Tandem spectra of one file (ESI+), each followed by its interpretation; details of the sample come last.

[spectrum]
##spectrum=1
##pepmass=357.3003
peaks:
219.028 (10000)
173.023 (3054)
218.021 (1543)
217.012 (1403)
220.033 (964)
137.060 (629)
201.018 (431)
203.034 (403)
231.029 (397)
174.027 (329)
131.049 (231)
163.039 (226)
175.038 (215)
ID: The ion is C21H41O4+. A better scan would help confirm this. Some main peaks are unassigned, so the spectrum may be mixed. Observed at 452 s.

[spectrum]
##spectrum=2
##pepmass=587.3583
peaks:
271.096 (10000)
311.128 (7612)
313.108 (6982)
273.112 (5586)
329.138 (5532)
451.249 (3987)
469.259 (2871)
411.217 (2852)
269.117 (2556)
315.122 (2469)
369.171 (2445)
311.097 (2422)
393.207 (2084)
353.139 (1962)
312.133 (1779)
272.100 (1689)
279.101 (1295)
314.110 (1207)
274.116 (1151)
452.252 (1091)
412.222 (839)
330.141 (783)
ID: Tentatively CCCCCC(O)CC(=O)CCc1cc(OC)c(O)c(-c2cc(CCC(=O)CC(O)CCCCC)cc(OC)c2O)c1 (C34H50O8, [M+H]+). Observed at 426 s.
Structure candidates for C34H50O8 [M+H]+, most likely first: CCCCCC(O)CC(=O)CCc1cc(OC)c(O)c(-c2cc(CCC(=O)CC(O)CCCCC)cc(OC)c2O)c1 0.56; CCCCCC(O)CC(=O)CCc1cc(OC)c(O)cc1-c1cc(O)c(OC)cc1CCC(=O)CC(O)CCCCC 0.10; not listed 0.34
Annotated peaks: m/z 269.117 C17H17O3+; m/z 271.096 C16H15O4+; m/z 273.112 C16H17O4+; m/z 279.101 C18H15O3+; m/z 311.128 C19H19O4+; m/z 313.108 C18H17O5+; m/z 315.122 C18H19O5+; m/z 329.138 C19H21O5+; m/z 411.217 C25H31O5+; m/z 469.259 C28H37O6+

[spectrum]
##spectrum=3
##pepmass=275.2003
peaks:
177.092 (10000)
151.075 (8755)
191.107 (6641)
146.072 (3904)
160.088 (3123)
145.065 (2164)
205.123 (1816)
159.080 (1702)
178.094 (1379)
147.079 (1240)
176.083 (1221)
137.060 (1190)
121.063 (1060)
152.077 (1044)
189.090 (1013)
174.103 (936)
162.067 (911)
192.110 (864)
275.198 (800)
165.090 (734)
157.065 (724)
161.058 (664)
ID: The ion is C18H27O2+. Observed at 400 s.
Structure candidates for C18H28O3 [M+H-H2O]+, most likely first: CCCCCCCC(O)C=Cc1ccc(OC)c(OC)c1 (in silico) 0.10; not listed 0.90
Annotated peaks: m/z 137.060 C8H9O2+; m/z 145.065 C10H9O+; m/z 146.072 C10H10O+•; m/z 151.075 C9H11O2+; m/z 159.080 C11H11O+; m/z 160.088 C11H12O+•; m/z 165.090 C10H13O2+; m/z 176.083 C11H12O2+•; m/z 189.090 C12H13O2+; m/z 191.107 C12H15O2+; m/z 205.123 C13H17O2+; m/z 275.198 C18H27O2+ (precursor)

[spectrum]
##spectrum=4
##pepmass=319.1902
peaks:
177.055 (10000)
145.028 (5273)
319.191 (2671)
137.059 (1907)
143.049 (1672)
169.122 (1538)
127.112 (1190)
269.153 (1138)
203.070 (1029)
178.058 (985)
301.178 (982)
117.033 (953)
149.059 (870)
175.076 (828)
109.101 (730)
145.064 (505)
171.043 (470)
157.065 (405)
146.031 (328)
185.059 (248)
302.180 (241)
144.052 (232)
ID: Tentatively CCCCCCCC(O)=CC(=O)C=Cc1ccc(O)c(OC)c1 or a related isomer (C19H26O4, [M+H]+). Observed at 473 s.
Structure candidates for C19H26O4 [M+H]+, most likely first: CCCCCCCC(O)=CC(=O)C=Cc1ccc(O)c(OC)c1 0.35; not listed 0.65
Annotated peaks: m/z 109.101 C8H13+; m/z 117.033 C8H5O+; m/z 127.112 C8H15O+; m/z 137.059 C8H9O2+; m/z 143.049 C10H7O+; m/z 145.028 C9H5O2+; m/z 145.064 C10H9O+; m/z 149.059 C9H9O2+; m/z 157.065 C11H9O+; m/z 169.122 C10H17O2+; m/z 175.076 C11H11O2+; m/z 177.055 C10H9O3+; m/z 203.070 C12H11O3+; m/z 269.153 C18H21O2+; m/z 301.178 C19H25O3+; m/z 319.191 C19H27O4+ (precursor)

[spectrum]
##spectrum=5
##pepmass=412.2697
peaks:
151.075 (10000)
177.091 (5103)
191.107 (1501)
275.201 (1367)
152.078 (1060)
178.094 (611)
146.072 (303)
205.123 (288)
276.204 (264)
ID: [M+NH4]+ of C22H34O6; probably CCCCCC(CC(CCc1ccc(OC)c(OC)c1)OC(C)=O)OC(C)=O or a near isomer. Likely class: Fatty Acyls. Observed at 450 s.
Structure candidates for C22H34O6 [M+NH4]+, most likely first: CCCCCC(CC(CCc1ccc(OC)c(OC)c1)OC(C)=O)OC(C)=O 0.76; not listed 0.24
Annotated peaks: m/z 151.075 C9H11O2+; m/z 177.091 C11H13O2+; m/z 191.107 C12H15O2+; m/z 275.201 C18H27O2+

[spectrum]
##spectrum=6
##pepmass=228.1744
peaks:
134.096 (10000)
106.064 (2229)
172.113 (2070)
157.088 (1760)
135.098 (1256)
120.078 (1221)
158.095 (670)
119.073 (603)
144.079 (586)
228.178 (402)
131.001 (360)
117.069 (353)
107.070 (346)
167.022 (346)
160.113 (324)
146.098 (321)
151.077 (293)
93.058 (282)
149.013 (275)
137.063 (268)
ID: Candidate ion formulas, none certain: C16H22N+ (score 0.85, explains 45%). Top candidate: [M+H]+ of C16H21N. Assuming C16H22N+: assigned ions: 158.095 C11H12N+, 134.096 C9H12N+, 106.064 C7H8N+. Observed at 417 s.

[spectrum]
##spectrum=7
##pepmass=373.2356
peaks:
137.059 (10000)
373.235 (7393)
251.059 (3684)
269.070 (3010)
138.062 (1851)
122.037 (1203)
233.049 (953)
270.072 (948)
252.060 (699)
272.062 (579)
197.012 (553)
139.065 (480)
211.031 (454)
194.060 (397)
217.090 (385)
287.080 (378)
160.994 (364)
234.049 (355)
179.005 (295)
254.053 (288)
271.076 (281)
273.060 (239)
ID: [M+Na]+ of C21H34O4; probably 10-Gingerol, CCCCCCCCCC(O)CC(=O)CCc1ccc(O)c(OC)c1 or a near isomer. Observed at 439 s.
Structure candidates for C21H34O4 [M+Na]+, most likely first: 10-Gingerol, CCCCCCCCCC(O)CC(=O)CCc1ccc(O)c(OC)c1 0.85; not listed 0.15
Annotated peaks: m/z 122.037 C7H6O2+•; m/z 137.059 C8H9O2+; m/z 373.235 C21H34NaO4+ (precursor)

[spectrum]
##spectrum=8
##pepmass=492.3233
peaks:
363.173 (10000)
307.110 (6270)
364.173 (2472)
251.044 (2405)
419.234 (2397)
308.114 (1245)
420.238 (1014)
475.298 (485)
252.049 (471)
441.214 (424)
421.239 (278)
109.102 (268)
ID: Tentative composition C28H47NO4P+. This ion alone may not settle the call. Observed at 496 s.

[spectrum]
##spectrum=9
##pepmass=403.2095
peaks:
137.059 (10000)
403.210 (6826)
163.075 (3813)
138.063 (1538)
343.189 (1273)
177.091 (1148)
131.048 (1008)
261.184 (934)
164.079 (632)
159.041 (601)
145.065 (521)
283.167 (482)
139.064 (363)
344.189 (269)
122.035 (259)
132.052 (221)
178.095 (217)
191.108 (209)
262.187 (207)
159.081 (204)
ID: [M+Na]+ of C21H32O6; probably Diacetoxy-6-gingerdiol, CCCCCC(CC(CCc1ccc(O)c(OC)c1)OC(C)=O)OC(C)=O or a near isomer. Observed at 424 s.
Structure candidates for C21H32O6 [M+Na]+, most likely first: Diacetoxy-6-gingerdiol, CCCCCC(CC(CCc1ccc(O)c(OC)c1)OC(C)=O)OC(C)=O 0.76; not listed 0.24
Annotated peaks: m/z 131.048 C9H7O+; m/z 137.059 C8H9O2+; m/z 145.065 C10H9O+; m/z 159.041 C8H8NaO2+; m/z 163.075 C10H11O2+; m/z 177.091 C11H13O2+; m/z 261.184 C17H25O2+; m/z 343.189 C21H27O4+; m/z 403.210 C21H32NaO6+ (precursor)

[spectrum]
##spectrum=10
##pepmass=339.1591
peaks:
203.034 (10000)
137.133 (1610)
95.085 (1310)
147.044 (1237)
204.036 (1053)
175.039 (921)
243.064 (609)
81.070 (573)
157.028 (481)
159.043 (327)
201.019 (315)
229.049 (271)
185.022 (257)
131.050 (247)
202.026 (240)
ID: [M+H]+ of C21H22O4; probably 8-geranyloxypsoralen, CC(C)=CCCC(C)=CCOc1c2occc2cc2ccc(=O)oc12 or a near isomer. Observed at 458 s.
Structure candidates for C21H22O4 [M+H]+, most likely first: 8-geranyloxypsoralen, CC(C)=CCCC(C)=CCOc1c2occc2cc2ccc(=O)oc12 0.26; CC1=C(COc2c3occc3cc3ccc(=O)oc23)CC(C)(C)CC1 0.08; not listed 0.66
Annotated peaks: m/z 81.070 C6H9+; m/z 95.085 C7H11+; m/z 137.133 C10H17+; m/z 147.044 C9H7O2+; m/z 175.039 C10H7O3+; m/z 203.034 C11H7O4+; m/z 243.064 C14H11O4+

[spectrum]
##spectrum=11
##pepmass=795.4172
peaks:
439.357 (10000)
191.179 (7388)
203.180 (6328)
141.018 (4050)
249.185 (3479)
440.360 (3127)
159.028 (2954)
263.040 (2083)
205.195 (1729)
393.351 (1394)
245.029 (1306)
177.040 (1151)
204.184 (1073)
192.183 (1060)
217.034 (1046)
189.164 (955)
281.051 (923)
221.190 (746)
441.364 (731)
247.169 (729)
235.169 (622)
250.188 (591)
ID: Tentatively Betavulgaroside IV, CC1(C)CCC2(C(=O)O)CCC3(C)C(=CCC4C5(C)CCC(OC6OC(C(=O)O)C(O)C(OC(OCC(=O)O)C(O)C(=O)O)C6O)C(C)(C)C5CCC43C)C2C1 or a related isomer (C41H62O15, [M+H]+). Observed at 391 s.
Structure candidates for C41H62O15 [M+H]+, most likely first: Betavulgaroside IV, CC1(C)CCC2(C(=O)O)CCC3(C)C(=CCC4C5(C)CCC(OC6OC(C(=O)O)C(O)C(OC(OCC(=O)O)C(O)C(=O)O)C6O)C(C)(C)C5CCC43C)C2C1 0.40; not listed 0.60
Annotated peaks: m/z 141.018 C6H5O4+; m/z 159.028 C6H7O5+; m/z 189.164 C14H21+; m/z 191.179 C14H23+; m/z 203.180 C15H23+; m/z 205.195 C15H25+; m/z 217.034 C8H9O7+; m/z 221.190 C15H25O+; m/z 235.169 C15H23O2+; m/z 245.029 C9H9O8+; m/z 247.169 C16H23O2+; m/z 249.185 C16H25O2+; m/z 263.040 C9H11O9+; m/z 281.051 C9H13O10+; m/z 393.351 C29H45+; m/z 439.357 C30H47O2+

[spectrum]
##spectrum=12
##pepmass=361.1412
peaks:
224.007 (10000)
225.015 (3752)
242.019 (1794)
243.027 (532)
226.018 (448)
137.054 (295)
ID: Tentatively 8-geranyloxypsoralen, CC(C)=CCCC(C)=CCOc1c2occc2cc2ccc(=O)oc12 or a related isomer (C21H22O4, [M+Na]+). Observed at 460 s.
Structure candidates for C21H22O4 [M+Na]+, most likely first: 8-geranyloxypsoralen, CC(C)=CCCC(C)=CCOc1c2occc2cc2ccc(=O)oc12 0.23; Archangelin, CC1=C(COc2c3ccoc3cc3oc(=O)ccc23)CCC(C)(C)C1 0.06; Bergamottin, CC(C)=CCCC(C)=CCOc1c2ccoc2cc2oc(=O)ccc12 0.06; CC1=C(COc2c3occc3cc3ccc(=O)oc23)CC(C)(C)CC1 0.03; not listed 0.62
Annotated peaks: m/z 225.015 C11H6NaO4+

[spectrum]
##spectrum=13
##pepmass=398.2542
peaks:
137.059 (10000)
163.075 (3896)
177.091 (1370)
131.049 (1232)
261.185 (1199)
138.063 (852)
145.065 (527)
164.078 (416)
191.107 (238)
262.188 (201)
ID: Tentatively Diacetoxy-6-gingerdiol, CCCCCC(CC(CCc1ccc(O)c(OC)c1)OC(C)=O)OC(C)=O or a related isomer (C21H32O6, [M+NH4]+). Observed at 424 s.
Structure candidates for C21H32O6 [M+NH4]+, most likely first: Diacetoxy-6-gingerdiol, CCCCCC(CC(CCc1ccc(O)c(OC)c1)OC(C)=O)OC(C)=O 0.65; not listed 0.35
Annotated peaks: m/z 131.049 C9H7O+; m/z 137.059 C8H9O2+; m/z 145.065 C10H9O+; m/z 163.075 C10H11O2+; m/z 177.091 C11H13O2+; m/z 261.185 C17H25O2+

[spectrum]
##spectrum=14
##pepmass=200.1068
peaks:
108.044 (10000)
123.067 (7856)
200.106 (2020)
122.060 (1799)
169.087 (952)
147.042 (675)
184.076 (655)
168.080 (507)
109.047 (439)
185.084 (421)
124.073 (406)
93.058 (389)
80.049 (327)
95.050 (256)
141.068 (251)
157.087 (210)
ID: Tentatively 4-methoxy-N-phenylaniline, COc1ccc(Nc2ccccc2)cc1 (C13H13NO, [M+H]+). Likely class: Phenol ethers. Observed at 377 s.
Structure candidates for C13H13NO [M+H]+, most likely first: 4-methoxy-N-phenylaniline, COc1ccc(Nc2ccccc2)cc1 0.67; not listed 0.33
Annotated peaks: m/z 108.044 C6H6NO+; m/z 122.060 C7H8NO+; m/z 123.067 C7H9NO+•; m/z 168.080 C12H10N+; m/z 184.076 C12H10NO+; m/z 200.106 C13H14NO+ (precursor)

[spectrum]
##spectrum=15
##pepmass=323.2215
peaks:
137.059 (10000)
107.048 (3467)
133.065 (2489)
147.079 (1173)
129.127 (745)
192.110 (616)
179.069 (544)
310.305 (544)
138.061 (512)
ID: Tentatively 8-Gingerol, CCCCCCCC(O)CC(=O)CCc1ccc(O)c(OC)c1 (C19H30O4, [M+H]+). Observed at 418 s.
Structure candidates for C19H30O4 [M+H]+, most likely first: 8-Gingerol, CCCCCCCC(O)CC(=O)CCc1ccc(O)c(OC)c1 0.62; 5-ethoxy-1-(4-hydroxy-3-methoxyphenyl)decan-3-one, CCCCCC(CC(=O)CCc1ccc(O)c(OC)c1)OCC 0.03; not listed 0.35
Annotated peaks: m/z 107.048 C7H7O+; m/z 129.127 C8H17O+; m/z 133.065 C9H9O+; m/z 137.059 C8H9O2+; m/z 147.079 C10H11O+; m/z 179.069 C10H11O3+

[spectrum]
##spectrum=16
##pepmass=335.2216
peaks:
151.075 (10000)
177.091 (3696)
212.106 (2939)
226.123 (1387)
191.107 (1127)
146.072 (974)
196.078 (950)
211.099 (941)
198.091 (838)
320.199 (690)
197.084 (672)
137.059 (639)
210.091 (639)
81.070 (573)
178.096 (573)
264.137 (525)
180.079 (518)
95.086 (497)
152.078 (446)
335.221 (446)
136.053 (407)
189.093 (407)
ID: Tentative composition C20H31O4+. This spectrum alone may not be enough to confirm it. Observed at 400 s.
Structure candidates for C20H32O5 [M+H-H2O]+, most likely first: CCCCCC(CC(O)CCc1ccc(OC)c(OC)c1)OC(C)=O 0.17; CCCCCC(O)CC(CCc1ccc(OC)c(OC)c1)OC(C)=O 0.11; not listed 0.72
Annotated peaks: m/z 81.070 C6H9+; m/z 95.086 C7H11+; m/z 137.059 C8H9O2+; m/z 151.075 C9H11O2+; m/z 177.091 C11H13O2+; m/z 191.107 C12H15O2+; m/z 335.221 C20H31O4+ (precursor)

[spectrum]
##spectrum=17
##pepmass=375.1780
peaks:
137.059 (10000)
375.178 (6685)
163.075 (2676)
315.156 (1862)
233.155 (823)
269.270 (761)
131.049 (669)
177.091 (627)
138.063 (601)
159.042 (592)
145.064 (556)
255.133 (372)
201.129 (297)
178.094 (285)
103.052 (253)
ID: [M+H]+ of C21H26O6; probably Hexahydrocurcumin, COc1cc(CCC(=O)CC(O)CCc2ccc(O)c(OC)c2)ccc1O or a near isomer. Observed at 380 s.
Structure candidates for C21H26O6 [M+H]+, most likely first: Hexahydrocurcumin, COc1cc(CCC(=O)CC(O)CCc2ccc(O)c(OC)c2)ccc1O 0.26; COc1cc(CCC(=O)CC(O)CCc2ccc(O)c(CO)c2)ccc1O 0.03; not listed 0.71
Annotated peaks: m/z 131.049 C9H7O+; m/z 137.059 C8H9O2+; m/z 145.064 C10H9O+; m/z 163.075 C10H11O2+; m/z 177.091 C11H13O2+; m/z 375.178 C21H27O6+ (precursor)

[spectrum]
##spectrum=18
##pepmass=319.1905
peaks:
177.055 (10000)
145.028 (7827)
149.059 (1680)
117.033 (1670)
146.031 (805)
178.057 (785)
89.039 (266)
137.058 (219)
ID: Tentatively CCCCCCCC(O)=CC(=O)C=Cc1ccc(O)c(OC)c1 or a related isomer (C19H26O4, [M+H]+). Observed at 408 s.
Structure candidates for C19H26O4 [M+H]+, most likely first: CCCCCCCC(O)=CC(=O)C=Cc1ccc(O)c(OC)c1 0.25; not listed 0.75
Annotated peaks: m/z 117.033 C8H5O+; m/z 145.028 C9H5O2+; m/z 149.059 C9H9O2+; m/z 177.055 C10H9O3+

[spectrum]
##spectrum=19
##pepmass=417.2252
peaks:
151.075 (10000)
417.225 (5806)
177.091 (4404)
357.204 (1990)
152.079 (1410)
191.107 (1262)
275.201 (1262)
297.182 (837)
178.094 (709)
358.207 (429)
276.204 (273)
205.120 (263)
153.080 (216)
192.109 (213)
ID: [M+Na]+ of C22H34O6; probably CCCCCC(CC(CCc1ccc(OC)c(OC)c1)OC(C)=O)OC(C)=O or a near isomer. Observed at 450 s.
Structure candidates for C22H34O6 [M+Na]+, most likely first: CCCCCC(CC(CCc1ccc(OC)c(OC)c1)OC(C)=O)OC(C)=O 0.73; not listed 0.27
Annotated peaks: m/z 151.075 C9H11O2+; m/z 177.091 C11H13O2+; m/z 275.201 C18H27O2+; m/z 297.182 C18H26NaO2+; m/z 357.204 C20H30NaO4+; m/z 417.225 C22H34NaO6+ (precursor)

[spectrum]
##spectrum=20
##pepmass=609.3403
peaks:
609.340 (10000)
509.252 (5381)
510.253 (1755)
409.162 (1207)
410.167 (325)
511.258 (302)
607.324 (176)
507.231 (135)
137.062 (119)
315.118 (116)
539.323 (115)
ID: Tentative composition C34H50NaO8+. Observed at 427 s.
Structure candidates for C34H50O8 [M+Na]+, most likely first: CCCCCC(O)CC(=O)CCc1cc(OC)c(O)c(-c2cc(CCC(=O)CC(O)CCCCC)cc(OC)c2O)c1 0.10; CCCCCC(O)CC(=O)CCc1cc(OC)c(O)cc1-c1cc(O)c(OC)cc1CCC(=O)CC(O)CCCCC 0.03; not listed 0.87
Annotated peaks: m/z 409.162 C22H26NaO6+; m/z 509.252 C28H38NaO7+; m/z 609.340 C34H50NaO8+ (precursor)

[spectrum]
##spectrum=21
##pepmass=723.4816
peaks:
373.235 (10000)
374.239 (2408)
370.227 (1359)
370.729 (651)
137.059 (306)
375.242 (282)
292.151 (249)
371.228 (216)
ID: [2M+Na]+ of C21H34O4; probably 10-Gingerol, CCCCCCCCCC(O)CC(=O)CCc1ccc(O)c(OC)c1 or a near isomer. This ion alone may not settle the call. Observed at 439 s.

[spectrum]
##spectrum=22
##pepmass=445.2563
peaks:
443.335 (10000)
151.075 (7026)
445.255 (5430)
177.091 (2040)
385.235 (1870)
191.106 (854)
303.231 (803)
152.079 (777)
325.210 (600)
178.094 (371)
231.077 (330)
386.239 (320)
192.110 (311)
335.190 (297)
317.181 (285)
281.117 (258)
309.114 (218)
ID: Ion C24H38NaO6+, likely [M+Na]+ of C24H38O6; structure open. Likely class: Fatty Acyls. Observed at 491 s.
Structure candidates for C24H38O6 [M+Na]+, most likely first: [3-acetyloxy-1-(3,4-dimethoxyphenyl)dodecan-5-yl] acetate, CCCCCCCC(CC(CCc1ccc(OC)c(OC)c1)OC(C)=O)OC(C)=O 0.49; not listed 0.51
Annotated peaks: m/z 151.075 C9H11O2+; m/z 177.091 C11H13O2+; m/z 191.106 C12H15O2+; m/z 303.231 C20H31O2+; m/z 445.255 C24H38NaO6+ (precursor)

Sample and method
Source given for the study: food metagenome
Mass spectrometer: maXis
Sample: method: C18 reverse phase, positive ESI, maXis Impact HD; extract: ethanol-water; material: beverage
Data set: GFOP - Food - Plate1-26;28
Keywords: Food, Global FoodOmics, GFOP, Beverage
MassIVE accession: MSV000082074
